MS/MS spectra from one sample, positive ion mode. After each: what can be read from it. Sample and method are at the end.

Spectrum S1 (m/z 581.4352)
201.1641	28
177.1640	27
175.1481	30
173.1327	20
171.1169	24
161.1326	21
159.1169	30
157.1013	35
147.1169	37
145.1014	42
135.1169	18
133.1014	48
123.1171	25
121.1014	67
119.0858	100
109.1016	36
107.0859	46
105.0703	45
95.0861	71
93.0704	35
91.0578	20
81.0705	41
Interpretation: Tentative composition C41H57O2+. tR 680 s.
Peak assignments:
- 201.1641 C15H21+
- 177.1640 C13H21+
- 175.1481 C13H19+
- 173.1327 C13H17+
- 171.1169 C13H15+
- 161.1326 C12H17+
- 159.1169 C12H15+
- 157.1013 C12H13+
- 147.1169 C11H15+
- 145.1014 C11H13+
- 135.1169 C10H15+
- 133.1014 C10H13+
- 123.1171 C9H15+
- 121.1014 C9H13+
- 119.0858 C9H11+
- 109.1016 C8H13+
- 107.0859 C8H11+
- 105.0703 C8H9+
- 95.0861 C7H11+
- 93.0704 C7H9+
- 81.0705 C6H9+

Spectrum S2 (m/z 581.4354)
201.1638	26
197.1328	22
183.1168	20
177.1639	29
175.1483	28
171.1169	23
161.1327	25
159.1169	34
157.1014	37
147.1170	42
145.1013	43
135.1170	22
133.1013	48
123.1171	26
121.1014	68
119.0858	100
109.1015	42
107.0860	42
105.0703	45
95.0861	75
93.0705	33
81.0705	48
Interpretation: C41H57O2+; most likely C41H56O2 as [M+H]+. No structure assigned. tR 736 s.
Peak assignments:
- 201.1638 C15H21+
- 197.1328 C15H17+
- 183.1168 C14H15+
- 177.1639 C13H21+
- 175.1483 C13H19+
- 171.1169 C13H15+
- 161.1327 C12H17+
- 159.1169 C12H15+
- 157.1014 C12H13+
- 147.1170 C11H15+
- 145.1013 C11H13+
- 135.1170 C10H15+
- 133.1013 C10H13+
- 123.1171 C9H15+
- 121.1014 C9H13+
- 119.0858 C9H11+
- 109.1015 C8H13+
- 107.0860 C8H11+
- 105.0703 C8H9+
- 95.0861 C7H11+
- 93.0705 C7H9+
- 81.0705 C6H9+

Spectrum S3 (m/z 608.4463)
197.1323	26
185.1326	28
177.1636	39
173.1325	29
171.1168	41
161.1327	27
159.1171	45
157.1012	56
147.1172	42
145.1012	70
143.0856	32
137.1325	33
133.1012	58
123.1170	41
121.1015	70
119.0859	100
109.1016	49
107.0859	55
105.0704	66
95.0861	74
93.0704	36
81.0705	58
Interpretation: Candidate ion formulas, none certain: C42H58NO2+ 0.62. Assuming C42H58NO2+: assigned ions: 197.1323 C15H17+, 185.1326 C14H17+, 177.1636 C13H21+, 173.1325 C13H17+, 171.1168 C13H15+, 161.1327 C12H17+, 159.1171 C12H15+, 157.1012 C12H13+, 147.1172 C11H15+, 145.1012 C11H13+, 143.0856 C11H11+, 137.1325 C10H17+, 133.1012 C10H13+, 123.1170 C9H15+, 121.1015 C9H13+, 119.0859 C9H11+, 109.1016 C8H13+, 107.0859 C8H11+, 105.0704 C8H9+, 95.0861 C7H11+, 93.0704 C7H9+, 81.0705 C6H9+. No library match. tR 753 s.

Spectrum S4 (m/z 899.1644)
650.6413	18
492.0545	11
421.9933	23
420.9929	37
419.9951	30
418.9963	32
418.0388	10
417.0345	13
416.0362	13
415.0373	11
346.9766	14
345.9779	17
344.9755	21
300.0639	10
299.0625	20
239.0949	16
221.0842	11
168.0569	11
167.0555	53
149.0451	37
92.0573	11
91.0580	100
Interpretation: Formula: undetermined. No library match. tR 759 s.

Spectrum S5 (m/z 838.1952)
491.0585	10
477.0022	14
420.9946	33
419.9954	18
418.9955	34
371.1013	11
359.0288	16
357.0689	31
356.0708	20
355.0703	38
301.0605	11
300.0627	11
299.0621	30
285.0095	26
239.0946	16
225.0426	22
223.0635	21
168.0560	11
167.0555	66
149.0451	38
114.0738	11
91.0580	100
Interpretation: Likely siloxane background ion. tR 762 s.

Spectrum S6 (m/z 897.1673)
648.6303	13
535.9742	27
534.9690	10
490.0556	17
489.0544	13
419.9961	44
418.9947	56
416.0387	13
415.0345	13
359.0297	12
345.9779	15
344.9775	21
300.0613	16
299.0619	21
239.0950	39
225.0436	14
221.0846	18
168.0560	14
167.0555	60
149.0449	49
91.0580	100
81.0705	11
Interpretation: Fragments with one fitting formula: 81.0705 C6H9+. Formula: undetermined. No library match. tR 778 s.

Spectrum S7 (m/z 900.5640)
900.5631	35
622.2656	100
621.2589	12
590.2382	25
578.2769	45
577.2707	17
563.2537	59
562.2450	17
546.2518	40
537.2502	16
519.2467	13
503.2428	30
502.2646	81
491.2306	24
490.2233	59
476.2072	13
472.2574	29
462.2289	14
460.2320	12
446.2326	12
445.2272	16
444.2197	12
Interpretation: Formula: undetermined. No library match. tR 782 s.

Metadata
Instrument: Q Exactive
Run type: blank
Dataset: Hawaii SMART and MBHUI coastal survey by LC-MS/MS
Keywords: DOM, Hawaii, Non-targeted LC-MS/MS
